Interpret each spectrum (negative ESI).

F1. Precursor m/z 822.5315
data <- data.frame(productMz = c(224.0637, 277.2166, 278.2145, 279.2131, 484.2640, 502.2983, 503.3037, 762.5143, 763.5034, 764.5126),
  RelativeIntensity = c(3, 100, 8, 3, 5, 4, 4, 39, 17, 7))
A weak lead: PC 36:6, C44H76NO8P, [M+HCOO]-. RT 3.6 min. Collision energy 20.
Fragment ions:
  484.2640: C21H43NO9P-
  278.2145: C17H28NO2-
  277.2166: C18H29O2-

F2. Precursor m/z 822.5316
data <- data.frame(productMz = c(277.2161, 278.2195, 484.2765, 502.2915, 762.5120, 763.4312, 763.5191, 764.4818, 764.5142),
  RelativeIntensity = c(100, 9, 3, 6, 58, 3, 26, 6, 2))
A weak lead: PC 36:6, C44H76NO8P, [M+HCOO]-. RT 3.6 min. Collision energy 20.
Fragment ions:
  764.4818: C42H71NO9P-
  762.5120: C43H73NO8P-
  502.2915: C25H45NO7P-
  277.2161: C18H29O2-

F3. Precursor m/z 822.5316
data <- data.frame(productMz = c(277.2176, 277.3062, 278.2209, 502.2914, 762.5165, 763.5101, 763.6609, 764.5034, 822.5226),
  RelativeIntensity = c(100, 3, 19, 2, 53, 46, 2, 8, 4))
A weak lead: PC 36:6, C44H76NO8P, [M+HCOO]-. RT 3.6 min. Collision energy 20.
Fragment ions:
  822.5226: C45H77NO10P- (precursor)
  277.2176: C18H29O2-

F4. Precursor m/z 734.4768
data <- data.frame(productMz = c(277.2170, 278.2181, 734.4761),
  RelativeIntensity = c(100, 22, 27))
Likely formula C41H70NO8P ([M-H]-, ion C41H69NO8P-). RT 3.6 min. Collision energy 20.
Fragment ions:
  734.4761: C41H69NO8P- (precursor)
  277.2170: C18H29O2-
Structure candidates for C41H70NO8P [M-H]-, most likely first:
  CCC=CCC=CCC=CCCCCCCCC(=O)OCC(O)COP(=O)(O)OCCNC(=O)CCCCC=CCC=CCC=CCCCCC 0.12
  something else 0.88

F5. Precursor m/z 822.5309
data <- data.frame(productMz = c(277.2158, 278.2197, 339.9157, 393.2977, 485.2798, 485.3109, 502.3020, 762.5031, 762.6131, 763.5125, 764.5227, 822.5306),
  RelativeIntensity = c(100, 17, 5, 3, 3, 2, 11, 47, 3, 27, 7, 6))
A weak lead: PC 36:6, C44H76NO8P, [M+HCOO]-. RT 3.6 min. Collision energy 20.
Fragment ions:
  822.5306: C45H77NO10P- (precursor)
  764.5227: C43H75NO8P-
  762.5031: C43H73NO8P-
  277.2158: C18H29O2-

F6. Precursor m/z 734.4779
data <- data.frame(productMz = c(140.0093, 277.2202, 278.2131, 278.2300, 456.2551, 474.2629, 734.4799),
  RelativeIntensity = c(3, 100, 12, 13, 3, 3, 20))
Likely formula C41H70NO8P ([M-H]-, ion C41H69NO8P-). RT 3.6 min. Collision energy 20.
Fragment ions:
  734.4799: C41H69NO8P- (precursor)
  278.2131: C17H28NO2-
  277.2202: C18H29O2-
Structure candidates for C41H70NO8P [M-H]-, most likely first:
  CCC=CCC=CCC=CCCCCCCCC(=O)OCC(O)COP(=O)(O)OCCNC(=O)CCCCC=CCC=CCC=CCCCCC 0.12
  something else 0.88

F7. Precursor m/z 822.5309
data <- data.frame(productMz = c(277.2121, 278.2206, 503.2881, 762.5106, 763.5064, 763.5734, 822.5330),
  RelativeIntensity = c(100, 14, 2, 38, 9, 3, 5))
A weak lead: PC 36:6, C44H76NO8P, [M+HCOO]-. RT 3.6 min. Collision energy 20.
Fragment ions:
  762.5106: C43H73NO8P-

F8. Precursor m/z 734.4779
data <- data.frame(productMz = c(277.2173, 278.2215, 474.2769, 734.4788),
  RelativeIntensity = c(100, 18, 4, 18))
Likely the lipid PE 36:6 (C41H70NO8P, [M-H]-). RT 3.6 min. Collision energy 20.
Fragment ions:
  734.4788: C41H69NO8P- (precursor)
  474.2769: C27H41NO4P-
  277.2173: C18H29O2-

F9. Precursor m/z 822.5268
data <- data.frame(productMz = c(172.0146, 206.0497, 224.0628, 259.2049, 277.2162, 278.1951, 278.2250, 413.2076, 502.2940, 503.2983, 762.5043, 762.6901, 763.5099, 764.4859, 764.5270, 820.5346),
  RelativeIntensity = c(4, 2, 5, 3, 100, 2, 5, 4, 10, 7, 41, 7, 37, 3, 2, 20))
A weak lead: PC 36:6, C44H76NO8P, [M+HCOO]-. RT 3.7 min. Collision energy 20.
Fragment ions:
  762.5043: C43H73NO8P-
  502.2940: C25H45NO7P-
  277.2162: C18H29O2-

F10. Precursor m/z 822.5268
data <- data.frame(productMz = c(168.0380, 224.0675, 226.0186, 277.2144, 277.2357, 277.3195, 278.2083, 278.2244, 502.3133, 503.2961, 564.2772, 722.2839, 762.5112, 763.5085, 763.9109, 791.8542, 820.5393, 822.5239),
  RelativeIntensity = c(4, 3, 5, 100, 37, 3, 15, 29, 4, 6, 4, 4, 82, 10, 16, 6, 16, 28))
A weak lead: PC 36:6, C44H76NO8P, [M+HCOO]-. RT 3.7 min. Collision energy 20.
Fragment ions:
  822.5239: C45H77NO10P- (precursor)
  762.5112: C43H73NO8P-
  277.2357: C15H33O4-
  277.2144: C18H29O2-

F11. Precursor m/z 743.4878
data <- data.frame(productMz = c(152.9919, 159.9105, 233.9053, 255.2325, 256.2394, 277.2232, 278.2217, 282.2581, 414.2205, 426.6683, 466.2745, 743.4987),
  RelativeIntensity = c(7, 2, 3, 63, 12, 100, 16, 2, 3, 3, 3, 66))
The ion is C40H72O10P-. RT 3.7 min. Collision energy 20.

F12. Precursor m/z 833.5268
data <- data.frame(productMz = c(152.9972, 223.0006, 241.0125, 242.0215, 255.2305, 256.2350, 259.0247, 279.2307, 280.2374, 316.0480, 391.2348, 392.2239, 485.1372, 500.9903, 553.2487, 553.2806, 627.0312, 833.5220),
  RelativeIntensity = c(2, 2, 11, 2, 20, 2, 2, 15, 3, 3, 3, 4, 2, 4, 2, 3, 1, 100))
Likely formula C43H79O13P ([M-H]-, ion C43H78O13P-). RT 3.8 min. Collision energy 20.
Fragment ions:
  833.5220: C43H78O13P- (precursor)
  553.2487: C24H42O12P-
  391.2348: C19H35O8-
  279.2307: C18H31O2-
  255.2305: C16H31O2-
  223.0006: C6H8O7P-
  152.9972: C3H6O5P-

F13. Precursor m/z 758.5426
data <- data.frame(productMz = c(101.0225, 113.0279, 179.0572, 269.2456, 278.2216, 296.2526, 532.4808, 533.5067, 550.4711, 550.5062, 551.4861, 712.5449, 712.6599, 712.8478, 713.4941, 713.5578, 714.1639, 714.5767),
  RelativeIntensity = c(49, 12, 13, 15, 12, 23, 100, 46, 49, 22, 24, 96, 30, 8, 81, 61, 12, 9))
Ion formula probably C41H76NO11-. RT 3.8 min. Collision energy 20.
Fragment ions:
  712.5449: C40H74NO9-
  551.4861: C38H63O2-
  550.5062: C38H64NO-
  550.4711: C30H64NO7-
  533.5067: C39H65-
  269.2456: C17H33O2-
  179.0572: C6H11O6-

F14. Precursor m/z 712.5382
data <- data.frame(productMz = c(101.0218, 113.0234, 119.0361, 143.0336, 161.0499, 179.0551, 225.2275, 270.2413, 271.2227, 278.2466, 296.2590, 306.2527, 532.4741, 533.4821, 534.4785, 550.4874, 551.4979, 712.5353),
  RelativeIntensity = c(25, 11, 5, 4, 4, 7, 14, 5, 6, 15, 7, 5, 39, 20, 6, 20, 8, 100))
Likely formula C40H75NO9 ([M-H]-, ion C40H74NO9-). RT 3.8 min. Collision energy 20.
Fragment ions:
  712.5353: C40H74NO9- (precursor)
  550.4874: C34H64NO4-
  533.4821: C31H65O6-
  532.4741: C34H62NO3-
  296.2590: C18H34NO2-
  278.2466: C18H32NO-
  270.2413: C16H32NO2-
  179.0551: C6H11O6-
  143.0336: C6H7O4-
  119.0361: C4H7O4-
  113.0234: C5H5O3-

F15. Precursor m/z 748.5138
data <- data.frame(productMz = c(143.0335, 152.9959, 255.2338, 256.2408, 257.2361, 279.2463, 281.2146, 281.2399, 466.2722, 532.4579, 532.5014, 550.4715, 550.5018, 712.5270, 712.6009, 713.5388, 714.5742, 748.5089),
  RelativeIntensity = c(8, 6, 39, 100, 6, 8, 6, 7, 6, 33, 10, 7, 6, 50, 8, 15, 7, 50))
A weak lead: PE 34:1;O2, C39H76NO10P, [M-H]-. RT 3.8 min. Collision energy 20.
Fragment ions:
  748.5089: C39H75NO10P- (precursor)
  255.2338: C16H31O2-
  152.9959: C3H6O5P-
  143.0335: C6H7O4-

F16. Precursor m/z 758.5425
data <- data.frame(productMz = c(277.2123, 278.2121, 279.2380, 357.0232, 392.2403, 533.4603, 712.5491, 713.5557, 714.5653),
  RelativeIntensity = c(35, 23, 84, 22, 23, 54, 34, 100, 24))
The ion is C41H76NO11-. This scan alone may not settle the call. Much of the strong signal is not assigned to this ion. RT 3.8 min. Collision energy 20.

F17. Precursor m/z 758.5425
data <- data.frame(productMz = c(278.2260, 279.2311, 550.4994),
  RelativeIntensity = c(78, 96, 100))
The ion is C41H76NO11-. This scan alone may not settle the call. RT 3.8 min. Collision energy 20.
Fragment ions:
  550.4994: C38H64NO-
  279.2311: C18H31O2-

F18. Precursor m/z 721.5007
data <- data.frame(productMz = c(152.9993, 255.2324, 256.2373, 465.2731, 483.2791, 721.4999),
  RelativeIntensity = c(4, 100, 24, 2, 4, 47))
Ion formula probably C38H74O10P-. RT 3.9 min. Collision energy 20.
Fragment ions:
  721.4999: C38H74O10P- (precursor)
  255.2324: C16H31O2-

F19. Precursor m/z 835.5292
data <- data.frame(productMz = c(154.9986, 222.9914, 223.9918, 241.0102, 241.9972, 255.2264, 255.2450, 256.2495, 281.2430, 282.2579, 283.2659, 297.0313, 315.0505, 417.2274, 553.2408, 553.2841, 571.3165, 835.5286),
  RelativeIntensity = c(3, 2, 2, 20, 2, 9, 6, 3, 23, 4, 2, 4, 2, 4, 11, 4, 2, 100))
Likely formula C43H81O13P ([M-H]-, ion C43H80O13P-). RT 3.9 min. Collision energy 20.
Fragment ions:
  835.5286: C43H80O13P- (precursor)
  553.2408: C24H42O12P-
  283.2659: C18H35O2-
  241.0102: C6H10O8P-

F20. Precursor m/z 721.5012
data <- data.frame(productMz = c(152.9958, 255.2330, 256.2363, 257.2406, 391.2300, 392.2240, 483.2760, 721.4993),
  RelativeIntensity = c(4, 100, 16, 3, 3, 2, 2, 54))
Ion formula probably C38H74O10P-. RT 4.0 min. Collision energy 20.
Fragment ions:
  721.4993: C38H74O10P- (precursor)
  255.2330: C16H31O2-
  152.9958: C3H6O5P-

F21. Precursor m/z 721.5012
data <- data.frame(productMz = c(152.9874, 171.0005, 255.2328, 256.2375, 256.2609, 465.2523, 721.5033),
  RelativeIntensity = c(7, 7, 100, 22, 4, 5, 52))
Ion formula probably C38H74O10P-. RT 4.0 min. Collision energy 20.
Fragment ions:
  721.5033: C38H74O10P- (precursor)
  255.2328: C16H31O2-

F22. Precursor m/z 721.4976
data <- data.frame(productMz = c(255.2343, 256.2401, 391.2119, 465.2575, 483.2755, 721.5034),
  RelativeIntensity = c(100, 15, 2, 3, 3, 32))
Ion formula probably C38H74O10P-. RT 4.0 min. Collision energy 20.
Fragment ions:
  721.5034: C38H74O10P- (precursor)
  255.2343: C16H31O2-

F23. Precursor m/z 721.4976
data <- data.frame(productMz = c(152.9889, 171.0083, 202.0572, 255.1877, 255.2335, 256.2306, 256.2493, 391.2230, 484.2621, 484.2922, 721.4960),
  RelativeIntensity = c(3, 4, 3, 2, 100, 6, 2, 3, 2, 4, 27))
Ion formula probably C38H74O10P-. RT 4.0 min. Collision energy 20.
Fragment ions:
  721.4960: C38H74O10P- (precursor)
  255.2335: C16H31O2-

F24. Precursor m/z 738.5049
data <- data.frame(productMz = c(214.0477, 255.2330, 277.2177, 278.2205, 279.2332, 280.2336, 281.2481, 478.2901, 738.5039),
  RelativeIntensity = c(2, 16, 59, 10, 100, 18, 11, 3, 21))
Likely formula C41H74NO8P ([M-H]-, ion C41H73NO8P-). Class: Glycerophospholipids. RT 4.0 min. Collision energy 20.
Fragment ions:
  738.5039: C41H73NO8P- (precursor)
  281.2481: C18H33O2-
  279.2332: C18H31O2-
  277.2177: C18H29O2-
  255.2330: C16H31O2-

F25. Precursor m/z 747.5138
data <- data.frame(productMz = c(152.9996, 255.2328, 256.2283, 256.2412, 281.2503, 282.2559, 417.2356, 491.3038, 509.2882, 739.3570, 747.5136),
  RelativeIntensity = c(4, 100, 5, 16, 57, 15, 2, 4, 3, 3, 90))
Ion formula probably C40H76O10P-. RT 4.0 min. Collision energy 20.
Fragment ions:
  747.5136: C40H76O10P- (precursor)
  281.2503: C18H33O2-
  255.2328: C16H31O2-

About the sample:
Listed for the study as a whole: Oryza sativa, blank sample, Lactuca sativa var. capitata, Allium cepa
Mass spectrometer: Waters Xevo G2 Q-Tof
This injection: tissue: fruit storage parenchyma(fruit flesh); organism: Cucurbita maxima
Study: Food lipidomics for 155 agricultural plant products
